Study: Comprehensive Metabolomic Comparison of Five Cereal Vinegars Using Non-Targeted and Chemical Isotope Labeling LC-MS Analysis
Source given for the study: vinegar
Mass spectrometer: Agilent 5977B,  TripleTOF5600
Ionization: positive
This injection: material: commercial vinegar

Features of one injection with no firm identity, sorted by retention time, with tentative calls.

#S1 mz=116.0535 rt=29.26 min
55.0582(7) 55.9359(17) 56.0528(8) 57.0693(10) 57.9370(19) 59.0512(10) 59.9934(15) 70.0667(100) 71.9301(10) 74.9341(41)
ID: Best ion formula, uncertain: C5H10NS+. This spectrum alone may not be enough to confirm it. Some main peaks are unassigned, so the spectrum may be mixed.

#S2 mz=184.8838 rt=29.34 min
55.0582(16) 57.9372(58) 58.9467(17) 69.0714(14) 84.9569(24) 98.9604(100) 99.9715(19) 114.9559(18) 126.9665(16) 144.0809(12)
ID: Reads as inorganic or metal-containing ion.

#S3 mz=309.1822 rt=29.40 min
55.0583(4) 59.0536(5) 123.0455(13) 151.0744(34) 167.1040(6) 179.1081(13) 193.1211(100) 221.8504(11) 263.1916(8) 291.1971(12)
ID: Best ion formula, uncertain: C16H25N2O4+. This scan alone may not settle the call.

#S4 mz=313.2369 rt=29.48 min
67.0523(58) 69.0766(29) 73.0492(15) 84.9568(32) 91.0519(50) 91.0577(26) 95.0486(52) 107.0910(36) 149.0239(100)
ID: Likely formula C18H32O4 ([M+H]+, ion C18H33O4+).

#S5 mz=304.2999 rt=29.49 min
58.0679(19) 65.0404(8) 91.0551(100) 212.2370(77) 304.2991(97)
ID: Tentatively Benzododecinium, CCCCCCCCCCCC[N+](C)(C)Cc1ccccc1 or a related isomer (C21H38N, [M]+). Likely class: Benzene and substituted derivatives.
Structure candidates for C21H38N [M]+, most likely first: 0.56 Benzododecinium, CCCCCCCCCCCC[N+](C)(C)Cc1ccccc1; 0.44 not listed
Peak assignments: 91.0551 C7H7+; 212.2370 C14H30N+ loss of C7H8; 304.2991 precursor

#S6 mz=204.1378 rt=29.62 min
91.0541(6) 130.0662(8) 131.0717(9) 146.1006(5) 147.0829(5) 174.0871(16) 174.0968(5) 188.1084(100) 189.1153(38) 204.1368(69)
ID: Candidate ion formulas, none certain: C13H18NO+ 0.82. The first would be C13H17NO as [M+H]+. Assuming C13H18NO+: assigned ions: 188.1084 C12H14NO+, 130.0662 C9H8N+, 91.0541 C7H7+.

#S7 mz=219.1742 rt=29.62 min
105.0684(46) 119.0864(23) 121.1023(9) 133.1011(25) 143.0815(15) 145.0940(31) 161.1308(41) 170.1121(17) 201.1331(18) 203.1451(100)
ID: Ion formula C15H23O+; adduct and structure open. This scan alone may not settle the call. Some main peaks are unassigned, so the spectrum may be mixed.

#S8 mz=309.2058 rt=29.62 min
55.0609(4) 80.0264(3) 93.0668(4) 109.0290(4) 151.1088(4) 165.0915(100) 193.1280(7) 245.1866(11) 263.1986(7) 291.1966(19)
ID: Likely formula C18H28O4 ([M+H]+, ion C18H29O4+).
Peak assignments: 165.0915 C10H13O2+; 291.1966 C18H27O3+ loss of H2O

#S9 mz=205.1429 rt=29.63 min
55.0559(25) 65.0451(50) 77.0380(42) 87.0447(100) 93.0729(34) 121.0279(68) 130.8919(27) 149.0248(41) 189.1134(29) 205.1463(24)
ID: Best ion formula, uncertain: C10H21O4+. Some main peaks are unassigned, so the spectrum may be mixed.

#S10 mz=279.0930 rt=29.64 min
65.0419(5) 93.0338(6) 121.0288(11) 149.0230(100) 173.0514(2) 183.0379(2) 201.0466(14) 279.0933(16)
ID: Ion formula C18H16OP+; adduct and structure open. Some main peaks are unassigned, so the spectrum may be mixed.

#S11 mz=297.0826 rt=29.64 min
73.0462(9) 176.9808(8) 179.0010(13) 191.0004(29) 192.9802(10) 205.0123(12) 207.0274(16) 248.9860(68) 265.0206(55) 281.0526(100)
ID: Reads as siloxane background ion.

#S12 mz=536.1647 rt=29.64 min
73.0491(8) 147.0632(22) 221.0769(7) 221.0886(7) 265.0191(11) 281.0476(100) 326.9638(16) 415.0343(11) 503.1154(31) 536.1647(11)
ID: Reads as siloxane background ion.

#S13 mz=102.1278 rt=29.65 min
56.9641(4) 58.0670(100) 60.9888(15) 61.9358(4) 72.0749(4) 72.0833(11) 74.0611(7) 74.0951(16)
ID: Ion formula C6H16N+; adduct and structure open. This scan alone may not settle the call. Some main peaks are unassigned, so the spectrum may be mixed.

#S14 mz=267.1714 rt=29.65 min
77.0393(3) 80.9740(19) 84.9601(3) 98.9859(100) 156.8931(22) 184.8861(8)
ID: Ion formula C12H28O4P+; adduct and structure open. This scan alone may not settle the call. Some main peaks are unassigned, so the spectrum may be mixed.

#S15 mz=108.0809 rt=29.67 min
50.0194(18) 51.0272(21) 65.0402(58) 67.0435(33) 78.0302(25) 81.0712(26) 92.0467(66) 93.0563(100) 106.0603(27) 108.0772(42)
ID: Best ion formula, uncertain: C7H10N+. This spectrum alone may not be enough to confirm it. Some main peaks are unassigned, so the spectrum may be mixed.
